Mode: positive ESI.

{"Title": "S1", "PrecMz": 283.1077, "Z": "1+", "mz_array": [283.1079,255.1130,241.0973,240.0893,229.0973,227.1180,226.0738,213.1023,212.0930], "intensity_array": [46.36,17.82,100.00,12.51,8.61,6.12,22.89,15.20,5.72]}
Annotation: Ion formula probably C16H15N2O3+. This spectrum alone may not be enough to confirm it. Elutes at 655 s.
Annotated peaks: 213.1023 = C13H13N2O+ loss of C3H2O2; 226.0738 = C13H10N2O2+•; 227.1180 = C14H15N2O+ loss of C2O2; 229.0973 = C13H13N2O2+ loss of C3H2O; 240.0893 = C14H12N2O2+•; 241.0973 = C14H13N2O2+ loss of C2H2O; 255.1130 = C15H15N2O2+ loss of CO; 283.1079 = C16H15N2O3+ (precursor)

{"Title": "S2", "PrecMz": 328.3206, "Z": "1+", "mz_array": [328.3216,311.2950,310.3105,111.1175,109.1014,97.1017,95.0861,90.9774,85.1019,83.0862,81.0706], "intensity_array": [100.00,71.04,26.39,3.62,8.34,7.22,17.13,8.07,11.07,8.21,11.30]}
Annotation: [M+H]+ of C20H41NO2; probably NAE 18:0, CCCCCCCCCCCCCCCCCC(=O)NCCO or a near isomer. Class: Organonitrogen compounds. Elutes at 635 s.
Annotated peaks: 81.0706 = C6H9+; 83.0862 = C6H11+; 85.1019 = C6H13+; 95.0861 = C7H11+; 97.1017 = C7H13+; 109.1014 = C8H13+; 111.1175 = C8H15+; 310.3105 = C20H40NO+ loss of H2O; 311.2950 = C20H39O2+ loss of NH3; 328.3216 = C20H42NO2+ (precursor)
Structure candidates for C20H41NO2 [M+H]+, most likely first: NAE 18:0, CCCCCCCCCCCCCCCCCC(=O)NCCO 0.82; none of these 0.18

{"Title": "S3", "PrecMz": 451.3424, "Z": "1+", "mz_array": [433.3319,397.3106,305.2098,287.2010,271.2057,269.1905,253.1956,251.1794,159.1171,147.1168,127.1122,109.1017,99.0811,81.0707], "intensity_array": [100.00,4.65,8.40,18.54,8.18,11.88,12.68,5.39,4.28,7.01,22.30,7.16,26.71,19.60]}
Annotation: Likely formula C27H46O5 ([M+H]+, ion C27H47O5+). Class: Steroids and steroid derivatives. Elutes at 280 s.
Annotated peaks: 81.0707 = C6H9+; 99.0811 = C6H11O+; 109.1017 = C8H13+; 127.1122 = C8H15O+; 147.1168 = C11H15+; 159.1171 = C12H15+; 397.3106 = C27H41O2+ loss of 3 H2O; 433.3319 = C27H45O4+ loss of H2O

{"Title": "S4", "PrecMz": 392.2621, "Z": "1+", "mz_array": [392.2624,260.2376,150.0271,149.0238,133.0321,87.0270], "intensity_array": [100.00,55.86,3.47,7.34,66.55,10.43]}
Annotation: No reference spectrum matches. Tentative formulas, best first: C23H38NO2S+ 0.49. Elutes at 546 s.

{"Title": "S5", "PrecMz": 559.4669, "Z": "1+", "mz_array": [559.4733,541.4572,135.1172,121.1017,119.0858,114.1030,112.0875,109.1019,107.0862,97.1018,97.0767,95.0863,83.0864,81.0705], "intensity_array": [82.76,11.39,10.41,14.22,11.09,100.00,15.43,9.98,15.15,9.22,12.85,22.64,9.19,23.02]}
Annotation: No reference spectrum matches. Formula: undetermined. Losses from the precursor: H2O to 541.4572. By mass alone: 135.1172 C10H15+, 121.1017 C9H13+, 119.0858 C9H11+, 114.1030 C5H12N3+, 112.0875 C5H10N3+, 109.1019 C8H13+, 107.0862 C8H11+, 97.1018 C7H13+, 97.0767 C5H9N2+, 95.0863 C7H11+, 83.0864 C6H11+, 81.0705 C6H9+. Elutes at 654 s.

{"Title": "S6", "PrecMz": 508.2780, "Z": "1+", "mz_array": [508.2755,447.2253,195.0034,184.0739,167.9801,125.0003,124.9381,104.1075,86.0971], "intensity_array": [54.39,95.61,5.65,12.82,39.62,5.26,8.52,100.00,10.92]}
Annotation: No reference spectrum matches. Formula: undetermined. By mass alone: 104.1075 C5H14NO+, 86.0971 C5H12N+. Elutes at 577 s.

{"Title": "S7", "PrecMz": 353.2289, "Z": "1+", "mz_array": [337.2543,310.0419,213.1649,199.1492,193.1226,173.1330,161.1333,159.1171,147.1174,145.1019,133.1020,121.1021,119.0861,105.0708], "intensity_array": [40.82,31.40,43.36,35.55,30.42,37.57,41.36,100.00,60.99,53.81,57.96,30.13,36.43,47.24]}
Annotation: Ion formula probably C18H34NaO5+. Elutes at 468 s.
Annotated peaks: 105.0708 = C8H9+; 119.0861 = C9H11+; 121.1021 = C9H13+; 133.1020 = C10H13+; 145.1019 = C11H13+; 147.1174 = C11H15+; 159.1171 = C12H15+; 161.1333 = C12H17+; 173.1330 = C13H17+; 193.1226 = C12H17O2+; 199.1492 = C15H19+; 213.1649 = C16H21+

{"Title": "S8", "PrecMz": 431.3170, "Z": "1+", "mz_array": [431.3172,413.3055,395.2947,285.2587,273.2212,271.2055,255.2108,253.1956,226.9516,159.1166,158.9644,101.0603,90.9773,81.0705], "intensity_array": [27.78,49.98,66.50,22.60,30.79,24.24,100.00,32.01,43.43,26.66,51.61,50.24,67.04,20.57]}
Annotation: Composition C27H43O4+; not identified further. A better scan would help confirm this. Elutes at 359 s.
Annotated peaks: 81.0705 = C6H9+; 101.0603 = C5H9O2+; 159.1166 = C12H15+; 253.1956 = C19H25+; 255.2108 = C19H27+; 271.2055 = C19H27O+; 273.2212 = C19H29O+; 285.2587 = C21H33+; 395.2947 = C27H39O2+ loss of 2 H2O; 413.3055 = C27H41O3+ loss of H2O; 431.3172 = C27H43O4+ (precursor)

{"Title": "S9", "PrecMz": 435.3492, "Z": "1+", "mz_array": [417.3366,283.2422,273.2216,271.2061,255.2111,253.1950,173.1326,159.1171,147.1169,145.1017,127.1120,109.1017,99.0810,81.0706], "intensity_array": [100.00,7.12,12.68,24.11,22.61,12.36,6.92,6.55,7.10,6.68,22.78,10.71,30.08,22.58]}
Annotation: Likely formula C27H46O4 ([M+H]+, ion C27H47O4+). Class: Steroids and steroid derivatives. Elutes at 364 s.
Annotated peaks: 81.0706 = C6H9+; 99.0810 = C6H11O+; 109.1017 = C8H13+; 127.1120 = C8H15O+; 145.1017 = C11H13+; 147.1169 = C11H15+; 159.1171 = C12H15+; 173.1326 = C13H17+; 273.2216 = C19H29O+; 417.3366 = C27H45O3+ loss of H2O

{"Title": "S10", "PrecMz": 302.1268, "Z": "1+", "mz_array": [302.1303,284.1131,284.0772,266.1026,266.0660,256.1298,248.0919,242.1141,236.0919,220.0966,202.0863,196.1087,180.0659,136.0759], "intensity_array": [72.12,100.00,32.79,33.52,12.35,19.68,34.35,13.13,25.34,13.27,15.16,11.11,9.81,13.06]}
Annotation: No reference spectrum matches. Formula: undetermined. By mass alone: 136.0759 C8H10NO+. Elutes at 26 s.

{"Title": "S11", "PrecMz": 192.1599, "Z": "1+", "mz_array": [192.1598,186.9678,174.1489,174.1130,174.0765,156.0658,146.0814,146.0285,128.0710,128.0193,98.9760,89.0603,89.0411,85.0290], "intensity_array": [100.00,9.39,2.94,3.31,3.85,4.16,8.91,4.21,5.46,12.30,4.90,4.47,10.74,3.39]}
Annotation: Ion formula probably C9H22NO3+. Elutes at 24 s.

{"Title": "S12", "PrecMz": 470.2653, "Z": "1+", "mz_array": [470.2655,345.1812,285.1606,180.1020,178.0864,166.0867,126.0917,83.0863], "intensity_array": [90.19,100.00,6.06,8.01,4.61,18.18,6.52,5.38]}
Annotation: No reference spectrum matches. Tentative formulas, best first: C26H36N3O5+ 0.44. By mass alone: 126.0917 C7H12NO+, 83.0863 C6H11+. Elutes at 327 s.

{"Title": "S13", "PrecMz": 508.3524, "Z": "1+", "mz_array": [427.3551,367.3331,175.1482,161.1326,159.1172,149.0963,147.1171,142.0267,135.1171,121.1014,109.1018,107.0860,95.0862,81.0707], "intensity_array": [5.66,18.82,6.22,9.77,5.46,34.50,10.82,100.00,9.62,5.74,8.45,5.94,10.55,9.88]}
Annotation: Likely formula C29H50NO4P ([M+H]+, ion C29H51NO4P+). Class: Steroids and steroid derivatives. Elutes at 596 s.
Annotated peaks: 81.0707 = C6H9+; 95.0862 = C7H11+; 107.0860 = C8H11+; 109.1018 = C8H13+; 121.1014 = C9H13+; 135.1171 = C10H15+; 142.0267 = C2H9NO4P+; 147.1171 = C11H15+; 149.0963 = C10H13O+; 159.1172 = C12H15+; 161.1326 = C12H17+; 175.1482 = C13H19+
Structure candidates for C29H50NO4P [M+H]+, most likely first: CC(C)=CCCC(C)C1CCC2C3CC=C4CC(OP(=O)(O)OCCN)CCC4(C)C3CCC12C (in silico) 0.13; none of these 0.87

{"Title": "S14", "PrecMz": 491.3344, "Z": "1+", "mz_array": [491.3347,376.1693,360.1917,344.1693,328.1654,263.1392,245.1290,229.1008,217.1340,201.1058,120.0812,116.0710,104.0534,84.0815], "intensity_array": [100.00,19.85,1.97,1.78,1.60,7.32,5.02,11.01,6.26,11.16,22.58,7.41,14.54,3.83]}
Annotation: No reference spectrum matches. Formula: undetermined. By mass alone: 120.0812 C8H10N+, 116.0710 C5H10NO2+, 84.0815 C5H10N+. Elutes at 296 s.

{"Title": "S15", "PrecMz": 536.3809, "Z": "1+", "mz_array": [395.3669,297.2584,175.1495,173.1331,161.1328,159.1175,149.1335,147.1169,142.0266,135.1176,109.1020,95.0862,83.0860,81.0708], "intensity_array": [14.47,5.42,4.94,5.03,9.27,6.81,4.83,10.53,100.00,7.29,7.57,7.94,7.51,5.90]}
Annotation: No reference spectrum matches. Formula: undetermined. By mass alone: 173.1331 C13H17+, 161.1328 C12H17+, 159.1175 C12H15+, 147.1169 C11H15+, 135.1176 C10H15+, 109.1020 C8H13+, 95.0862 C7H11+, 83.0860 C6H11+. Elutes at 631 s.

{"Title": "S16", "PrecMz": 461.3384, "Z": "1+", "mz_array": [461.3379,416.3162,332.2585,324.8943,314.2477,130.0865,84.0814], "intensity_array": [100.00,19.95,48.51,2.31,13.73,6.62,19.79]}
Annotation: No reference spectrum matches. Tentative formulas, best first: C27H45N2O4+ 0.76. The first would be C27H44N2O4 as [M+H]+. Under C27H45N2O4+: assigned ions: 416.3162 C26H42NO3+, 332.2585 C21H34NO2+, 314.2477 C21H32NO+, 130.0865 C6H12NO2+, 84.0814 C5H10N+. Elutes at 387 s.

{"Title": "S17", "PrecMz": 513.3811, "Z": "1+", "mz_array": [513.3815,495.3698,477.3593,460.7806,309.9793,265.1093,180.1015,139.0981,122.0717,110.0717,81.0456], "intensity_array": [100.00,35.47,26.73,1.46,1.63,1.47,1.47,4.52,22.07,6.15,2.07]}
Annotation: Likely formula C30H48N4O3 ([M+H]+, ion C30H49N4O3+). Class: Steroids and steroid derivatives. Elutes at 426 s.
Annotated peaks: 81.0456 = C4H5N2+; 110.0717 = C5H8N3+; 122.0717 = C6H8N3+; 139.0981 = C6H11N4+; 265.1093 = C15H13N4O+; 477.3593 = C30H45N4O+ loss of 2 H2O; 495.3698 = C30H47N4O2+ loss of H2O; 513.3815 = C30H49N4O3+ (precursor)

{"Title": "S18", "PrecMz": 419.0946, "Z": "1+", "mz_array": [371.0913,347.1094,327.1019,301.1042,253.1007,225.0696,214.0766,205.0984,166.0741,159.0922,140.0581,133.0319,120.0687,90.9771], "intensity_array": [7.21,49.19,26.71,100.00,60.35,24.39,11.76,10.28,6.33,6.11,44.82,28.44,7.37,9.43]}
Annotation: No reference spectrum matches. Formula: undetermined. By mass alone: 159.0922 C10H11N2+. Elutes at 296 s.

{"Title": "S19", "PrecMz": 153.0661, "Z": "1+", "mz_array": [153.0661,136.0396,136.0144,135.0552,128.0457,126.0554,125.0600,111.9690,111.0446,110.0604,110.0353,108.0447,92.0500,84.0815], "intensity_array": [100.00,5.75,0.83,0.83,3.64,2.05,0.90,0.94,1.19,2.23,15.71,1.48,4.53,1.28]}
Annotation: Composition C7H9N2O2+; not identified further. Elutes at 39 s.

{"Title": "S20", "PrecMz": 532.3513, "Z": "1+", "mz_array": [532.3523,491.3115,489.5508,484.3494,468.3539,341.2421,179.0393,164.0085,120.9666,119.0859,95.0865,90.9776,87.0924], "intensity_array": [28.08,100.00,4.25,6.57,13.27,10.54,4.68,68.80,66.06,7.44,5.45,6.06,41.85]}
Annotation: Composition C29H52NNaO4P+; not identified further. Another ion of the same compound would help confirm this. Elutes at 635 s.

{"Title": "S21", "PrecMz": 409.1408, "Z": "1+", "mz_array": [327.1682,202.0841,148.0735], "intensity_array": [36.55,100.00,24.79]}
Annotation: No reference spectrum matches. Tentative formulas, best first: C17H26N2NaO6S+ 0.28. Elutes at 296 s.

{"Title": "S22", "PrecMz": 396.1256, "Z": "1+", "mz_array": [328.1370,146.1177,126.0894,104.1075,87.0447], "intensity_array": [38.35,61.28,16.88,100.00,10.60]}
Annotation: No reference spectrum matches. Tentative formulas, best first: C16H23NNaO9+ 0.13. By mass alone: 146.1177 C7H16NO2+, 104.1075 C5H14NO+, 87.0447 C4H7O2+. Elutes at 59 s.

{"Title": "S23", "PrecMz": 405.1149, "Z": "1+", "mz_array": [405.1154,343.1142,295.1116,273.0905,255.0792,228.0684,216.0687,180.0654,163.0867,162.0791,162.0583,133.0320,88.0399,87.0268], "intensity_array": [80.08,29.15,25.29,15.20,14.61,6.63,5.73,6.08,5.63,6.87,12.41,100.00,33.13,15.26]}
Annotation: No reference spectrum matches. Tentative formulas, best first: C18H22N4O3PS+ 0.57; C16H25N2O6S2+ 0.18. The first would be C18H21N4O3PS as [M+H]+. By mass alone: 88.0399 C3H6NO2+. Elutes at 248 s.

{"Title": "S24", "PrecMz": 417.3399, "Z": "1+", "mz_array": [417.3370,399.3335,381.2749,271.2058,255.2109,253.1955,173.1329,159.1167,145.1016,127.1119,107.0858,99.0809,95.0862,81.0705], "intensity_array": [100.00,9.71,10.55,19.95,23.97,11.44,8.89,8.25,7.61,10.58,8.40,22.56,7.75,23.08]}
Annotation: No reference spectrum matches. Formula: undetermined. By mass alone: 173.1329 C13H17+, 159.1167 C12H15+, 145.1016 C11H13+, 127.1119 C8H15O+, 107.0858 C8H11+, 99.0809 C6H11O+, 95.0862 C7H11+, 81.0705 C6H9+. Elutes at 363 s.

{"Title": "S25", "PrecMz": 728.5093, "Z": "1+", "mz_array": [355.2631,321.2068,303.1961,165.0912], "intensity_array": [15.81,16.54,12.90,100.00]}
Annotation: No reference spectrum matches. Tentative formulas, best first: C43H70NO8+ 0.68. The first would be C43H69NO8 as [M+H]+. Under C43H70NO8+: peaks explained: 355.2631 C24H35O2+, 321.2068 C19H29O4+, 303.1961 C19H27O3+, 165.0912 C10H13O2+. Elutes at 619 s.

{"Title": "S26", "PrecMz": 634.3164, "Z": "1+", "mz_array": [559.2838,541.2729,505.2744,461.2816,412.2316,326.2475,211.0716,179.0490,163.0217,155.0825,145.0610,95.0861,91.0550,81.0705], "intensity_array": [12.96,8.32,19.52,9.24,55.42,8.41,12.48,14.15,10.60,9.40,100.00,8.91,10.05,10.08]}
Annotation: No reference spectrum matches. Tentative formulas, best first: C32H48N3O8S+ 0.16. Losses from the precursor: C2H5NO2 to 559.2838, C5H7NO3 to 505.2744. By mass alone: 155.0825 C7H11N2O2+, 145.0610 C5H9N2O3+, 95.0861 C7H11+, 91.0550 C7H7+, 81.0705 C6H9+. Elutes at 546 s.

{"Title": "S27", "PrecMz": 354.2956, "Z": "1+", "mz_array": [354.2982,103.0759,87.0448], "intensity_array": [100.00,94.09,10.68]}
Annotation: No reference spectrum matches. Formula: undetermined. By mass alone: 103.0759 C5H11O2+, 87.0448 C4H7O2+. Elutes at 530 s.

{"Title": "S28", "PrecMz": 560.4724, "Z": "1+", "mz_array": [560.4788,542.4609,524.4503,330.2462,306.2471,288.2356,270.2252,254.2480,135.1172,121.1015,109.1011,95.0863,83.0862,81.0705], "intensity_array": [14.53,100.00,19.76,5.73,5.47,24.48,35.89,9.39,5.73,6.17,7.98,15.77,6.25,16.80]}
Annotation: Ion formula probably C32H66NO4S+. Elutes at 666 s.
Annotated peaks: 81.0705 = C6H9+; 83.0862 = C6H11+; 95.0863 = C7H11+; 109.1011 = C8H13+; 121.1015 = C9H13+; 135.1172 = C10H15+; 254.2480 = C16H32NO+; 270.2252 = C16H32NS+; 288.2356 = C16H34NOS+; 306.2471 = C16H36NO2S+; 330.2462 = C18H36NO2S+; 524.4503 = C32H62NO2S+ loss of 2 H2O; 542.4609 = C32H64NO3S+ loss of H2O; 560.4788 = C32H66NO4S+ (precursor)

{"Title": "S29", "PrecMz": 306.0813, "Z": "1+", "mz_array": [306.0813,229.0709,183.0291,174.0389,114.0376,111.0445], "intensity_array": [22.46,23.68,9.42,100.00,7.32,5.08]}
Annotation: Likely formula C10H13N5O5 ([M+Na]+, ion C10H13N5NaO5+). A better scan would help confirm this. Elutes at 44 s.
Annotated peaks: 111.0445 = C6H7O2+; 174.0389 = C5H5N5NaO+; 229.0709 = C9H10N4NaO2+ loss of CH3NO3; 306.0813 = C10H13N5NaO5+ (precursor)
Structure candidates for C10H13N5O5 [M+Na]+, most likely first: Guanosine, Nc1nc2c(ncn2C2OC(CO)C(O)C2O)c(=O)[nH]1 0.20; none of these 0.80

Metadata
Sample origin: Mus musculus
Acquired on: Q Exactive
Sample: method: C18 reverse phase, positive ESI, Q Exactive; extract: methanol-water (4:1); treatment: iron-deficient diet; material: feces; health: healthy; time: day 75
Dataset: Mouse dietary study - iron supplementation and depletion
Tags: Dietary study, iron, metals
